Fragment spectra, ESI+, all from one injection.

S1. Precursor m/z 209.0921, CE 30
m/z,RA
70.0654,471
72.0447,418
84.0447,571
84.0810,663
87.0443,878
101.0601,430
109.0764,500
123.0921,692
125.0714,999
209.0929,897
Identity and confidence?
Likely formula C10H12N2O3 ([M+H]+, ion C10H13N2O3+).
Peak assignments: 70.0654 C4H8N+ | 72.0447 C3H6NO+ | 84.0447 C4H6NO+ | 84.0810 C5H10N+ | 87.0443 C4H7O2+ | 101.0601 C5H9O2+ | 109.0764 C6H9N2+ | 123.0921 C7H11N2+ loss of C3H2O3 | 125.0714 C6H9N2O+ loss of C4H4O2 | 209.0929 precursor

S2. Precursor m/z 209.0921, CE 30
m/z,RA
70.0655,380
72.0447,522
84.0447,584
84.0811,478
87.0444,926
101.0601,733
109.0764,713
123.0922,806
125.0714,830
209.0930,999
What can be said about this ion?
Likely formula C10H12N2O3 ([M+H]+, ion C10H13N2O3+).
Peak assignments: 70.0655 C4H8N+ | 72.0447 C3H6NO+ | 84.0447 C4H6NO+ | 84.0811 C5H10N+ | 87.0444 C4H7O2+ | 101.0601 C5H9O2+ | 109.0764 C6H9N2+ | 123.0922 C7H11N2+ loss of C3H2O3 | 125.0714 C6H9N2O+ loss of C4H4O2 | 209.0930 precursor

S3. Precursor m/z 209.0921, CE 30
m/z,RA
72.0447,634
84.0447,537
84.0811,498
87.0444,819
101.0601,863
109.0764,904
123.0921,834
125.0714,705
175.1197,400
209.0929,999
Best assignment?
Likely formula C10H12N2O3 ([M+H]+, ion C10H13N2O3+). A better scan would help confirm this.
Peak assignments: 72.0447 C3H6NO+ | 84.0447 C4H6NO+ | 84.0811 C5H10N+ | 87.0444 C4H7O2+ | 101.0601 C5H9O2+ | 109.0764 C6H9N2+ | 123.0921 C7H11N2+ loss of C3H2O3 | 125.0714 C6H9N2O+ loss of C4H4O2 | 209.0929 precursor

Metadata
MS platform: Thermo Orbitrap Exploris 480
Extract: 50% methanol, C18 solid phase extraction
Clinical group: ME/CFS patient
Material: feces
Sample metadata: sample source: Fecal sample; chromatography: Reversed phase; CORTECS UPLC T3 (50 x 2.1mm, 1.6um); condition: MECFS
Study: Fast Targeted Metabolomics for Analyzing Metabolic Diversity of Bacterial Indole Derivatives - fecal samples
